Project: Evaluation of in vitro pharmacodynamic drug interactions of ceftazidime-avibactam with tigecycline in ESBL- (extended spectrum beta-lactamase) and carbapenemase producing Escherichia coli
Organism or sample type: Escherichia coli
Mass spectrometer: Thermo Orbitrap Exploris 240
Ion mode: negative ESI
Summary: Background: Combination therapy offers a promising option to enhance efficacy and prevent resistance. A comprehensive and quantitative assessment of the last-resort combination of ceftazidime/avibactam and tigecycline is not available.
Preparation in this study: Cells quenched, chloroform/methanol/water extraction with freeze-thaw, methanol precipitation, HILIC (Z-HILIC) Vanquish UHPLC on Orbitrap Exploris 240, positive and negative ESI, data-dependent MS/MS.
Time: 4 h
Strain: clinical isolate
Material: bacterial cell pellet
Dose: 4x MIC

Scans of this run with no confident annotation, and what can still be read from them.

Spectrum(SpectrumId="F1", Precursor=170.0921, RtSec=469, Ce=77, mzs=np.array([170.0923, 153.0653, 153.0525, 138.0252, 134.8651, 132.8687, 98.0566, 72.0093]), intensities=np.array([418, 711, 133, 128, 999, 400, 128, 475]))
Mass differences fit NH3 to 153.0653.

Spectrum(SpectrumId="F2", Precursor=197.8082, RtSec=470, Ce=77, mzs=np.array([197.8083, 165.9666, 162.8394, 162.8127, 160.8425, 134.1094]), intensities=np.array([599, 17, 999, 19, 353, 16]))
Reads as inorganic or metal-containing ion. A better scan would help confirm this.

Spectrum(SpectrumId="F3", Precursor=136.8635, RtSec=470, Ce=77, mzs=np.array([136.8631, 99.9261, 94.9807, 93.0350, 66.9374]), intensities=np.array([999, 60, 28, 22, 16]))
Reads as inorganic or metal-containing ion. A better scan would help confirm this. The spectrum may be mixed.

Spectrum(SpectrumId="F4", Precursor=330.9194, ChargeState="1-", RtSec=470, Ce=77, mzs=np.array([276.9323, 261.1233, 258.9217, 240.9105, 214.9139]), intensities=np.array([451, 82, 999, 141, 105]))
Reads as inorganic or metal-containing ion.

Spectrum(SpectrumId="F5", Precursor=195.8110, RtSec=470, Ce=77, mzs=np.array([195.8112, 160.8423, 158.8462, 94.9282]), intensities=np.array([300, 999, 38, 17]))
Reads as inorganic or metal-containing ion. A better scan would help confirm this.

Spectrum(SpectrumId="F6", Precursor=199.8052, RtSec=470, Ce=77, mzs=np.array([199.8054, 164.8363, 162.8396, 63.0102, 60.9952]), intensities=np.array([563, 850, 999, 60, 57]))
Reads as inorganic or metal-containing ion. A better scan would help confirm this.

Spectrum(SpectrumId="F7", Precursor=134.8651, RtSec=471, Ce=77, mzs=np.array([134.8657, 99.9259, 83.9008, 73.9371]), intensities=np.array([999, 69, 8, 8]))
Reads as inorganic or metal-containing ion. A better scan would help confirm this. The spectrum may be mixed.

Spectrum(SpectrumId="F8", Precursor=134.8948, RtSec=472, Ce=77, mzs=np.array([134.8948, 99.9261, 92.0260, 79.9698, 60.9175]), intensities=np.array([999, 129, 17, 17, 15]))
Reads as inorganic or metal-containing ion. The spectrum may be mixed.

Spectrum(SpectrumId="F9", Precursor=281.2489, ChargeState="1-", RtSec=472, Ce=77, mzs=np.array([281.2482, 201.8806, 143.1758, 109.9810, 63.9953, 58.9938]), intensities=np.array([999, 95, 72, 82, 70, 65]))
Best ion formula, uncertain: C18H33O2-.

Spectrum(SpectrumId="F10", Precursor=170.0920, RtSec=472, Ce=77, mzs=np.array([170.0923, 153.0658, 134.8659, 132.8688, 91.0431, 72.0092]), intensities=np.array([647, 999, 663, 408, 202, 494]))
Mass differences fit NH3 to 153.0658.

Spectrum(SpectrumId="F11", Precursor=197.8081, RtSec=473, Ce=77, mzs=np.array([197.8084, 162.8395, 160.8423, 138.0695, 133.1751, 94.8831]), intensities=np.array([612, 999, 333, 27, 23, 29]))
Reads as inorganic or metal-containing ion.

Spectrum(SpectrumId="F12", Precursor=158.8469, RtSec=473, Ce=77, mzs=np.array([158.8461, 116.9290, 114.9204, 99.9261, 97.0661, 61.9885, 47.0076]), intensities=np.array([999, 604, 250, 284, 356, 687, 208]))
Reads as inorganic or metal-containing ion. The spectrum may be mixed.

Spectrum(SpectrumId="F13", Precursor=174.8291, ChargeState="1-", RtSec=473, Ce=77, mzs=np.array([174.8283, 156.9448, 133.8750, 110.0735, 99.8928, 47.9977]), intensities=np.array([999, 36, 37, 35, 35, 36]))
Reads as inorganic or metal-containing ion.

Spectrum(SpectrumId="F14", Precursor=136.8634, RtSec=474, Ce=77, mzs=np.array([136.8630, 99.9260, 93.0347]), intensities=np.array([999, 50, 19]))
Reads as inorganic or metal-containing ion. A better scan would help confirm this. The spectrum may be mixed.

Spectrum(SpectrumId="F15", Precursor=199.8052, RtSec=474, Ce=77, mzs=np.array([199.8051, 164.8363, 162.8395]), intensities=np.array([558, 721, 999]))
Reads as inorganic or metal-containing ion. A better scan would help confirm this.

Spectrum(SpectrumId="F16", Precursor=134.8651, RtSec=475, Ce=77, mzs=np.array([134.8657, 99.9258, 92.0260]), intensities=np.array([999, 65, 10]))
Reads as inorganic or metal-containing ion. A better scan would help confirm this. The spectrum may be mixed.

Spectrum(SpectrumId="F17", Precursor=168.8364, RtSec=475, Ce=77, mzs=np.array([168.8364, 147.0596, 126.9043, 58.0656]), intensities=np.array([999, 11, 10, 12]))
Reads as inorganic or metal-containing ion. A better scan would help confirm this.

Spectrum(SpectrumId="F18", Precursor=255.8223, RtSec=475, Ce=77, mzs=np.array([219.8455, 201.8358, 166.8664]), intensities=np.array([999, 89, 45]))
Reads as inorganic or metal-containing ion. A better scan would help confirm this.

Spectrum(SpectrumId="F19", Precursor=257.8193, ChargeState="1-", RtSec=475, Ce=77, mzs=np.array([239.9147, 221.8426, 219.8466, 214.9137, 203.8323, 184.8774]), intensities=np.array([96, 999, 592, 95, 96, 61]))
Reads as inorganic or metal-containing ion.

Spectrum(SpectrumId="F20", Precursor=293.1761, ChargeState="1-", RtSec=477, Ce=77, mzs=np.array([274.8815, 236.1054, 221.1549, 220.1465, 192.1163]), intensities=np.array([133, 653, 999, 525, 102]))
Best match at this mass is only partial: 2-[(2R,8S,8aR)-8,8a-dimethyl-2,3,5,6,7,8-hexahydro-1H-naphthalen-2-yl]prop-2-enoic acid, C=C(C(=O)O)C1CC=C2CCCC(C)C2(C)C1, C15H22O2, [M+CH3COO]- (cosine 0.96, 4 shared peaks). Candidate ion formulas, none certain: C17H25O4- (89% of fragment height).

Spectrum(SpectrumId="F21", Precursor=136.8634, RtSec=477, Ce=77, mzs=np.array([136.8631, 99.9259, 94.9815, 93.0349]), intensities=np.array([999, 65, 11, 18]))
Reads as inorganic or metal-containing ion.

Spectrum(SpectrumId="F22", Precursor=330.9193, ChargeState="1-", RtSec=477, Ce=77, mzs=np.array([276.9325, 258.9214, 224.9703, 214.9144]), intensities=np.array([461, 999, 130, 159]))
Reads as inorganic or metal-containing ion.

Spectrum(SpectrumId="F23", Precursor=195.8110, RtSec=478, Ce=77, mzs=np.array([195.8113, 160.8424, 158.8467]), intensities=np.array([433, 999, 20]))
Reads as inorganic or metal-containing ion.

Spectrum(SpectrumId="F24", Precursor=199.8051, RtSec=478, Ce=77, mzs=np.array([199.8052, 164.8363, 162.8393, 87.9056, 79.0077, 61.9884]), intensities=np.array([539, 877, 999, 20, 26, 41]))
Reads as inorganic or metal-containing ion. A better scan would help confirm this.

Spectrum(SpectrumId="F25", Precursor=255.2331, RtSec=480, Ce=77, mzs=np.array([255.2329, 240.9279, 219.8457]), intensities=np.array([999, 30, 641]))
Composition C16H31O2-; not identified further. A better scan would help confirm this.
